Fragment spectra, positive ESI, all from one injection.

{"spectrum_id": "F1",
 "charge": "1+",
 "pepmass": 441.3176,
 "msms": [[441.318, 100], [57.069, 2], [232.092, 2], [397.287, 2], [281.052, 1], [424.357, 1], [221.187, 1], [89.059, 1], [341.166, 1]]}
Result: Likely siloxane background ion. A better scan would help confirm this. tR 2.7 min.

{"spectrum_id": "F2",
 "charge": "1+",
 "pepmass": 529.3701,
 "msms": [[529.372, 100, "precursor"], [395.264, 3, "C19H39O8+ (C10H14 lost)"], [184.089, 2], [427.175, 2], [182.888, 1], [511.232, 1]]}
Result: Ion formula probably C29H53O8+. This ion alone may not settle the call. tR 2.7 min.

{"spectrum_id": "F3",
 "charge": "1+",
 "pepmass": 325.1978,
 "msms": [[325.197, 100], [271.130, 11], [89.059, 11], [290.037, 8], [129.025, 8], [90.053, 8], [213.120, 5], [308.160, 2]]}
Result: Low-mass fragments fit 90.053 C3H8NO2+, 89.059 C4H9O2+. Often a marker: 89.059 (polyethylene glycol unit); isomers are possible. No formula scored well. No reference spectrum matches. tR 2.7 min.

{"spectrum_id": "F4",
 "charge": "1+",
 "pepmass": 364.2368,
 "msms": [[238.096, 100, "C14H12N3O+ (C9H18 lost)"], [57.070, 19, "C4H9+"], [364.235, 17, "precursor"], [264.112, 16, "C16H14N3O+ (C7H16 lost)"], [89.059, 13], [266.126, 12, "C16H16N3O+ (C7H14 lost)"], [239.100, 11], [265.116, 11], [349.209, 10], [252.112, 9, "C15H14N3O+ (C8H16 lost)"], [223.099, 9], [71.085, 7, "C5H11+"], [278.124, 7], [224.080, 7, "C13H10N3O+ (C10H20 lost)"], [348.208, 6, "C22H26N3O+ (CH4 lost)"], [73.066, 6, "C4H9O+"], [321.180, 6], [221.093, 6], [199.083, 6], [247.083, 5], [251.097, 5], [120.082, 5, "C8H10N+"], [169.085, 5], [292.152, 5], [227.161, 4], [222.105, 4], [92.049, 4, "C6H6N+"], [81.069, 4, "C6H9+"], [250.091, 4], [197.072, 4], [236.070, 4], [69.069, 4], [253.118, 4], [318.178, 4], [106.065, 4], [175.083, 4]]}
Result: Ion C23H30N3O+, likely [M+H]+ of C23H29N3O; structure open. tR 2.6 min.
Structure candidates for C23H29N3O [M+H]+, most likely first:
COC1=CC2=NC1=Cc1ccc([nH]1)CCCCCCCC(C)c1ccc2[nH]1 17%
COC1=CC2=NC1=Cc1ccc([nH]1)CCCCCCCCCc1ccc2[nH]1 10%
COC1=CC(c2ccc[nH]2)=NC1=Cc1[nH]c2cc1C(C)CCCCCCC2 6%
COC1=CC(c2ccc[nH]2)=NC1=Cc1[nH]c2cc1CCCCCCCCC2 4%
something else 63%

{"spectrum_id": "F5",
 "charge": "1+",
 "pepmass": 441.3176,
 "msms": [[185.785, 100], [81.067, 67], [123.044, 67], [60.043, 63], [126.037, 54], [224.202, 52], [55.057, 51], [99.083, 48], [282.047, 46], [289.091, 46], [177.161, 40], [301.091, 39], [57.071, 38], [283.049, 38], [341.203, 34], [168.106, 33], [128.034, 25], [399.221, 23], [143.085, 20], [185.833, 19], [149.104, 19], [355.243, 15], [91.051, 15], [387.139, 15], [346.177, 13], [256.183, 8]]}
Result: Ion formula probably C25H45O6+. This ion alone may not settle the call. Some main peaks are unassigned, so the spectrum may be mixed. tR 2.7 min.

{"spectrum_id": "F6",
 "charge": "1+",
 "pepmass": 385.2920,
 "msms": [[57.033, 100, "C3H5O+"], [57.070, 91, "C4H9+"], [71.085, 63, "C5H11+"], [70.073, 27], [59.048, 25, "C3H7O+"], [143.102, 22], [106.069, 21], [269.010, 21], [60.050, 21], [67.055, 20, "C5H7+"], [304.199, 17], [75.048, 16], [81.069, 16, "C6H9+"], [385.291, 12, "precursor"]]}
Result: [M+Na]+ of C20H42O5; a weak lead is 3,6,9,12-Tetraoxatetracosan-1-ol, CCCCCCCCCCCCOCCOCCOCCOCCO or something close to it. This ion alone may not settle the call. tR 2.6 min.

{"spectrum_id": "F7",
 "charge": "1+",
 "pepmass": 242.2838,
 "msms": [[57.069, 100, "C4H9+ (C12H27N lost)"], [71.084, 48], [242.281, 29, "precursor"], [85.102, 15, "C6H13+ (C10H23N lost)"], [187.144, 10], [199.103, 10], [86.103, 9], [58.071, 6], [81.068, 5], [95.082, 4], [141.067, 4], [196.967, 4], [55.051, 4], [226.125, 3]]}
Result: The ion is C16H36N+. A better scan would help confirm this. tR 2.6 min.

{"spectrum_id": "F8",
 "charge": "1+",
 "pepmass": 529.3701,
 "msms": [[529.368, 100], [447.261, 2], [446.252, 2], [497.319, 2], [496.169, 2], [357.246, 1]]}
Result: Ion formula probably C29H53O8+. This ion alone may not settle the call. tR 2.7 min.

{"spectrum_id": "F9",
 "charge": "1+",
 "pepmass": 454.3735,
 "msms": [[133.085, 100, "C6H13O3+"], [89.059, 64, "C4H9O2+"], [57.069, 31, "C4H9+"], [85.100, 29, "C6H13+"], [177.112, 29, "C8H17O4+"], [243.230, 24, "C15H31O2+"], [437.346, 22, "C23H49O7+ (NH3 lost)"], [71.086, 18, "C5H11+"], [134.090, 11], [90.062, 11], [73.063, 10, "C4H9O+"], [195.122, 10, "C8H19O5+"], [283.177, 10, "C12H27O7+ (C11H25N lost)"], [155.183, 9], [91.073, 9], [151.098, 7, "C6H15O4+"], [438.340, 6, "C22H48NO7+ (CH4 lost)"], [58.070, 5], [240.156, 5], [222.195, 5], [97.103, 4]]}
Result: [M+NH4]+ of C23H48O7; a weak lead is CCCCCCCCCCCOCCOCCOCCOCCOCCOCCO or something close to it. tR 2.5 min.
Structure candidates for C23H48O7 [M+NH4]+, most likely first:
CCCCCCCCCCCOCCOCCOCCOCCOCCOCCO 65%
something else 35%

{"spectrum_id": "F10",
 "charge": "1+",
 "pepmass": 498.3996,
 "msms": [[57.070, 100, "C4H9+"], [89.059, 73, "C4H9O2+"], [71.085, 31, "C5H11+"], [133.087, 17, "C6H13O3+"], [97.099, 13], [85.101, 13, "C6H13+"], [90.061, 10], [56.061, 9], [73.064, 8, "C4H9O+"], [89.037, 6, "C7H5+"], [58.073, 6], [142.123, 6], [87.040, 5], [99.035, 5], [177.109, 5], [308.076, 5], [69.071, 5], [55.057, 4], [142.937, 4], [103.074, 4], [134.089, 4]]}
Result: [M+NH4]+ of C25H52O8; a weak lead is CCCCCCCCCCCOCCOCCOCCOCCOCCOCCOCCO or something close to it. tR 2.5 min.
Structure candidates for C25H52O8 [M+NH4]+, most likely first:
CCCCCCCCCCCOCCOCCOCCOCCOCCOCCOCCO 54%
something else 46%

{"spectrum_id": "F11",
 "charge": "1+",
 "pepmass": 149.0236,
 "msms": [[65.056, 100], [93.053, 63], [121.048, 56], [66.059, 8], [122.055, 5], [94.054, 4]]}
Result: Ion formula probably C8H5O3+. A better scan would help confirm this. Some main peaks are unassigned, so the spectrum may be mixed. tR 2.5 min.

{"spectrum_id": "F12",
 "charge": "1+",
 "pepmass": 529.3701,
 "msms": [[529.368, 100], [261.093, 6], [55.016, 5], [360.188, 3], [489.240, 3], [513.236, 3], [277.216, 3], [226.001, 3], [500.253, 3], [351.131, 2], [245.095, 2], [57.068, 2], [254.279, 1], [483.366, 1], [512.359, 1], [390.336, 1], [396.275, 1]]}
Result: Ion formula probably C29H53O8+. This ion alone may not settle the call. tR 2.7 min.

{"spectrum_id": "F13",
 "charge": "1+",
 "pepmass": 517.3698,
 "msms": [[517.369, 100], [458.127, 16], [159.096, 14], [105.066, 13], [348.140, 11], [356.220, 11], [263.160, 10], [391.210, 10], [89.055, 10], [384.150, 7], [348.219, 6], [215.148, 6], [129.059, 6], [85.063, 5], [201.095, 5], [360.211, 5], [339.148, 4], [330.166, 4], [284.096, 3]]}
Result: Ion formula probably C26H54NaO8+. This ion alone may not settle the call. tR 2.6 min.

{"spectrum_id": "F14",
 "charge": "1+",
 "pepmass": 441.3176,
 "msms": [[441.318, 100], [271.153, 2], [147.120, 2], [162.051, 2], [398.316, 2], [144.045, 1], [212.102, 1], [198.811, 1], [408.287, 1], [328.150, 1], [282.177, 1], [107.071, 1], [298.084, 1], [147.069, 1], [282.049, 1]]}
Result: Likely siloxane background ion. A better scan would help confirm this. tR 2.7 min.

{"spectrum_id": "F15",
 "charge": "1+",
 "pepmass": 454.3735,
 "msms": [[89.059, 100, "C4H9O2+"], [71.084, 70, "C5H11+"], [57.070, 58, "C4H9+"], [58.070, 16], [119.069, 9, "C5H11O3+"], [151.090, 9], [105.066, 6], [69.069, 6, "C5H9+"], [97.098, 6], [85.103, 6], [90.063, 6], [88.933, 3], [210.127, 3]]}
Result: [M+NH4]+ of C23H48O7; a weak lead is CCCCCCCCCCCOCCOCCOCCOCCOCCOCCO or something close to it. tR 2.5 min.
Structure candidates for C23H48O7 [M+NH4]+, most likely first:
CCCCCCCCCCCOCCOCCOCCOCCOCCOCCO 52%
something else 48%

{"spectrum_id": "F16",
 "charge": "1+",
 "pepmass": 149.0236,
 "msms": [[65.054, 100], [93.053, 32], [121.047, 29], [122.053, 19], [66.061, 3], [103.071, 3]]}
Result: Ion formula probably C8H5O3+. A better scan would help confirm this. Some main peaks are unassigned, so the spectrum may be mixed. tR 2.5 min.

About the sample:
Sample origin: Antarctic bacteria
MS platform: Agilent QTOF
Study: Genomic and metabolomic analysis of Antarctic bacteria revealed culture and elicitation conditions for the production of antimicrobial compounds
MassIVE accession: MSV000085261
